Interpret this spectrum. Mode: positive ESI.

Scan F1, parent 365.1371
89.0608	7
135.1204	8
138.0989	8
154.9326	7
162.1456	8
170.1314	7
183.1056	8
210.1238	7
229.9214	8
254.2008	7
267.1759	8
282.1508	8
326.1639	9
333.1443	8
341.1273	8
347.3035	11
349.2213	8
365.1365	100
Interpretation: Tentative composition C20H22NaO5+. Another ion of the same compound would help confirm this. It comes off at 337 s.

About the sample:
Sample origin: Homo sapiens
Instrument: maXis
Preparation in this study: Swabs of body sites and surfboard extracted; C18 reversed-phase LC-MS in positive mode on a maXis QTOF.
Material: skin swab: Foot
Method: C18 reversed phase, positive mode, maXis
Study: Surferbiome Ireland
